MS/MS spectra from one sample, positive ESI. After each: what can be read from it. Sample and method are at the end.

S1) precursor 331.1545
123.079:6[C8H11O+] 148.987:100[C2H6NaO4S+] 150.988:11 155.103:3 167.002:4 189.114:5 190.016:6 191.179:5 213.130:5[C12H21OS+] 269.181:3 331.152:43[C14H28NaO5S+ (precursor)]
Annotation: Tentative composition C14H28NaO5S+. Elutes at 5.1 min.
Ranked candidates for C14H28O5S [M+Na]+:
- 2-dodecanoyloxyethanesulfonic acid, CCCCCCCCCCCC(=O)OCCS(=O)(=O)O 0.07
- Acetic acid, sulfo-, 1-dodecyl ester, CCCCCCCCCCCCOC(=O)CS(=O)(=O)O 0.03
- something else 0.90

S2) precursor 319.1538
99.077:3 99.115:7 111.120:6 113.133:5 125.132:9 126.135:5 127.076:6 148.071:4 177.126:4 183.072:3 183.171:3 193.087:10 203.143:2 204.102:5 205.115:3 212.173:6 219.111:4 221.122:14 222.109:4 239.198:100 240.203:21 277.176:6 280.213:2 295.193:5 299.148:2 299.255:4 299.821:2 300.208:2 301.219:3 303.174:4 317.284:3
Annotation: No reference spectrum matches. No formula scored well. Losses from the precursor: SO3 to 239.198. By mass alone: 127.076 C7H11O2+, 125.132 C9H17+. Elutes at 5.1 min.

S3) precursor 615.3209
109.064:3 239.197:100[C13H28NaO2+] 240.197:12 319.154:13 341.137:6 342.133:2
Annotation: Tentative composition C26H56NaO10S2+. Class: Organic sulfuric acids and derivatives. Elutes at 5.1 min.
Ranked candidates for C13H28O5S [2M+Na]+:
- 13-hydroxytridecyl hydrogen sulfate, O=S(=O)(O)OCCCCCCCCCCCCCO 0.08
- CCCCCCCCCCOCCCOS(=O)(=O)O (in silico) 0.03
- something else 0.89

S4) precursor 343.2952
89.057:5 97.062:4 107.066:4 109.099:4 141.089:4 159.070:4 163.073:16 164.077:3 181.100:4 217.143:4 221.119:3 221.160:4 226.139:4 234.196:4 240.231:100[C15H30NO+] 241.236:12 257.179:2 296.225:3 325.140:4 325.229:5 327.193:4 341.134:10 343.298:17[C19H39N2O3+ (precursor)]
Annotation: Tentative composition C19H39N2O3+. This scan alone may not settle the call. Elutes at 5.1 min.

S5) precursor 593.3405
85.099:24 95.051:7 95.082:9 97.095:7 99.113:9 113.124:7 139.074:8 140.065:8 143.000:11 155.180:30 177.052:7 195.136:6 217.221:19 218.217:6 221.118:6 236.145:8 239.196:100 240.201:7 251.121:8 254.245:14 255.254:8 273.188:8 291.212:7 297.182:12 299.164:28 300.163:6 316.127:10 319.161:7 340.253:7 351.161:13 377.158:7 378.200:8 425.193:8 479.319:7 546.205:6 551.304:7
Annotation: Tentative composition C26H57O10S2+. This ion alone may not settle the call. Much of the strong signal is not assigned to this ion. Elutes at 5.1 min.

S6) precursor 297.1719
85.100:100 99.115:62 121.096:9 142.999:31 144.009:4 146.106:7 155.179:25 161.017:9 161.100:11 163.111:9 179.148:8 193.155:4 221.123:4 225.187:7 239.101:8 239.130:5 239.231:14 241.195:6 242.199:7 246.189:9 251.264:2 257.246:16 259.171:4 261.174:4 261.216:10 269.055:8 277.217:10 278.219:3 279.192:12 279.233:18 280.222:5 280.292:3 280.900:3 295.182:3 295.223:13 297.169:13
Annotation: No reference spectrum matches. No formula scored well. By mass alone: 155.179 C11H23+, 85.100 C6H13+. Elutes at 5.1 min.

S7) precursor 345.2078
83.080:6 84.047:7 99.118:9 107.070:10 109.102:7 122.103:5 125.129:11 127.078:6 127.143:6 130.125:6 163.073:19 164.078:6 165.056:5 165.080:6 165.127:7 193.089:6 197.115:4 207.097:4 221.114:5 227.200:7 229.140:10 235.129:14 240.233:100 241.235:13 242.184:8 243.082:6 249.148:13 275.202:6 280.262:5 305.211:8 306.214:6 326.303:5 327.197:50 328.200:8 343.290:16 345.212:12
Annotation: Tentative composition C21H29O4+. This scan alone may not settle the call. Much of the strong signal is not assigned to this ion. Elutes at 5.1 min.

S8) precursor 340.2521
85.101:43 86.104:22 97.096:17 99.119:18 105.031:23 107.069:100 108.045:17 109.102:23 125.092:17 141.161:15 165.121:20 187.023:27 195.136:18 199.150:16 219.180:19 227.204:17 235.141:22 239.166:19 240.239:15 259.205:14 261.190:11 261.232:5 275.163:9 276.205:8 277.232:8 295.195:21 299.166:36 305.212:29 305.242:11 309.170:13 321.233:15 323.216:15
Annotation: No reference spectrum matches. No formula scored well. Losses from the precursor: C2H7N to 295.195. By mass alone: 109.102 C8H13+, 108.045 C6H6NO+, 107.069 C4H11O3+, 85.101 C6H13+. Elutes at 5.1 min.

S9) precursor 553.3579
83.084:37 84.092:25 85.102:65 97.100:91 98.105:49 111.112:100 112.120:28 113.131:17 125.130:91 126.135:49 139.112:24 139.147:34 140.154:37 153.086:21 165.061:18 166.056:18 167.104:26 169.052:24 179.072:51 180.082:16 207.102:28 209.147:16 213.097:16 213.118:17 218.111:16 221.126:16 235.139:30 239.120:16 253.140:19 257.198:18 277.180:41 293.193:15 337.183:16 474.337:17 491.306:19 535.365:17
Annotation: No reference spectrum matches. No formula scored well. By mass alone: 97.100 C7H13+, 85.102 C6H13+, 83.084 C6H11+. Elutes at 5.2 min.

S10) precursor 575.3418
81.067:3 112.080:3 147.115:3 153.096:3 171.097:4 172.105:3 177.087:3 187.106:3 189.110:7 194.120:4 207.130:3 227.126:10[C12H19O4+] 228.130:10 245.136:4 273.153:3 282.169:3 299.164:100[C19H23O3+] 299.207:3 300.168:11 301.174:6 311.190:3 317.165:4 317.193:3 369.228:4 387.241:11 397.229:3 412.193:3 415.233:6[C21H35O8+] 438.252:3 541.345:4 557.383:3 558.341:5 559.348:3 572.320:3 573.403:4 575.336:3[C29H51O11+ (precursor)]
Annotation: Composition C29H51O11+; not identified further. This scan alone may not settle the call. Elutes at 5.2 min.

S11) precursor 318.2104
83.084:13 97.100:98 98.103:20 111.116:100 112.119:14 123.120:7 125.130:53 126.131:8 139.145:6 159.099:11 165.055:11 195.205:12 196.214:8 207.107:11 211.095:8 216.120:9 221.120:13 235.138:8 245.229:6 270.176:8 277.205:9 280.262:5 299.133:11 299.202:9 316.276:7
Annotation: Tentative composition C16H32NO3S+. This scan alone may not settle the call. Much of the strong signal is not assigned to this ion. Elutes at 5.2 min.

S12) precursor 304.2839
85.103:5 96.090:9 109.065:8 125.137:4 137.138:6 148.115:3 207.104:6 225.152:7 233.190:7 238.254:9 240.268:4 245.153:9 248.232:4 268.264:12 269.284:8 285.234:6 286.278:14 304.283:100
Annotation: Tentative composition C17H38NO3+. Elutes at 5.2 min.

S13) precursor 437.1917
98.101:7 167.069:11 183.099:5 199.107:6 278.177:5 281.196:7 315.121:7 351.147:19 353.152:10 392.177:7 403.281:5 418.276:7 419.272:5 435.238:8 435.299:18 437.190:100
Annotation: Tentative composition C24H30NaO6+. This scan alone may not settle the call. Elutes at 5.2 min.

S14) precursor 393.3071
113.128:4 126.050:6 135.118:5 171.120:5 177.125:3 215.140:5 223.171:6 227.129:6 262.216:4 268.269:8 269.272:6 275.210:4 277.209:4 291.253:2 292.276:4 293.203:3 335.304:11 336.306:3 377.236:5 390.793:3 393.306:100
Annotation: Tentative composition C21H42N2NaO3+. This scan alone may not settle the call. Elutes at 5.3 min.

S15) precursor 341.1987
89.057:4 107.070:100[C4H11O3+] 108.073:3 187.026:16[C4H11O6S+] 240.230:3 261.243:18[C15H33O3+ (SO3 lost)] 262.247:3
Annotation: [M+H]+ of C15H32O6S; a weak lead is 2-(2-undecoxyethoxy)ethyl hydrogen sulfate, CCCCCCCCCCCOCCOCCOS(=O)(=O)O or something close to it. Class: Organic sulfuric acids and derivatives. Elutes at 5.3 min.
Ranked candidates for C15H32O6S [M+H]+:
- 2-(2-undecoxyethoxy)ethyl hydrogen sulfate, CCCCCCCCCCCOCCOCCOS(=O)(=O)O 0.59
- something else 0.41

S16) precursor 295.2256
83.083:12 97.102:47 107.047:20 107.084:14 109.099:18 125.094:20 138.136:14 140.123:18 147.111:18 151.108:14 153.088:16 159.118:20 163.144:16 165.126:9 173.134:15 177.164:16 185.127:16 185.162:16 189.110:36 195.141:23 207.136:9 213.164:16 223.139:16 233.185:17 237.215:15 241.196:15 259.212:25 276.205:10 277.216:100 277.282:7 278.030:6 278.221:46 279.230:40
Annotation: Likely formula C18H30O3 ([M+H]+, ion C18H31O3+). Much of the strong signal is not assigned to this ion. Elutes at 5.3 min.

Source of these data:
Sample origin: Homo sapiens
Instrument: maXis
Preparation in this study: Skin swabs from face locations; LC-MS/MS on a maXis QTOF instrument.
Treatment: Colgate facial cleanser
Material: facial skin swab
Time: day 1, 0 hours after first use
Title: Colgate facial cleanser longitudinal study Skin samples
Tags: Facial cleanser, skin, temporal
Repository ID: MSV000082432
